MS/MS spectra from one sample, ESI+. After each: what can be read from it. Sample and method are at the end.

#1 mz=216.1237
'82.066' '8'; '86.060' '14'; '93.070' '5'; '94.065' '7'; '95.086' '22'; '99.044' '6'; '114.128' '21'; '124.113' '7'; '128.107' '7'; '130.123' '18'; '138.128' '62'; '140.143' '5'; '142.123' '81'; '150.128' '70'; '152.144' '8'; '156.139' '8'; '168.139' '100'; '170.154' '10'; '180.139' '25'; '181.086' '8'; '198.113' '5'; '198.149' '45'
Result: The ion is C10H18NO4+. Retention time: 2.0 min.

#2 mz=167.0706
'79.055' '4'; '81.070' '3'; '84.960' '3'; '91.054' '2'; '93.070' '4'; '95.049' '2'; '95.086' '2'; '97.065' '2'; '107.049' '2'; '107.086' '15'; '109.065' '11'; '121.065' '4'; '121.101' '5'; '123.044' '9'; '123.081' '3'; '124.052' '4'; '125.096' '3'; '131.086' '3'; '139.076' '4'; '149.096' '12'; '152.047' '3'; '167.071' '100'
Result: C9H11O3+; most likely C9H10O3 as [M+H]+. No structure assigned. Retention time: 2.0 min.
Peaks: 167.071: precursor; 152.047: C8H8O3+•; 139.076: C8H11O2+ (CO lost); 124.052: C7H8O2+•; 123.081: C8H11O+ (CO2 lost); 123.044: C7H7O2+ (C2H4O lost); 121.065: C8H9O+ (CH2O2 lost); 109.065: C7H9O+ (C2H2O2 lost); 107.049: C7H7O+ (C2H4O2 lost); 97.065: C6H9O+ (C3H2O2 lost); 95.086: C7H11+ (C2O3 lost); 95.049: C6H7O+ (C3H4O2 lost); 93.070: C7H9+ (C2H2O3 lost); 91.054: C7H7+ (C2H4O3 lost); 81.070: C6H9+ (C3H2O3 lost); 79.055: C6H7+ (C3H4O3 lost)

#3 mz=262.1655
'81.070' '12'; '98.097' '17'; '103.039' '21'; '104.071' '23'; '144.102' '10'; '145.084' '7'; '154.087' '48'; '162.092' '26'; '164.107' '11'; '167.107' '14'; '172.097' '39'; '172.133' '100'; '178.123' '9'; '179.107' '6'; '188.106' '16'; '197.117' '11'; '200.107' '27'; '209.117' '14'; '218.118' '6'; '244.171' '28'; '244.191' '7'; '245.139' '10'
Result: The ion is C12H24NO5+. A better scan would help confirm this. Retention time: 2.1 min.
Peaks: 245.139: C12H21O5+ (NH3 lost); 209.117: C12H17O3+ (2 H2O + NH3 lost); 197.117: C11H17O3+ (CH7NO2 lost); 179.107: C11H15O2+ (CH9NO3 lost); 178.123: C11H16NO+ (CH8O4 lost); 172.133: C9H18NO2+ (C3H6O3 lost); 172.097: C8H14NO3+ (C4H10O2 lost); 167.107: C10H15O2+ (C2H9NO3 lost); 164.107: C10H14NO+ (C2H10O4 lost); 162.092: C10H12NO+; 103.039: C4H7O3+; 81.070: C6H9+

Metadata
Source given for the study: Homo sapiens
Mass spectrometer: Q Exactive
Study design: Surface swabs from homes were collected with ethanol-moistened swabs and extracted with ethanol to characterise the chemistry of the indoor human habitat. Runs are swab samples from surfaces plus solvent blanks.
Extract: ethanol
Setting: house
Material: surface swab
Study: Homechem LCMS data
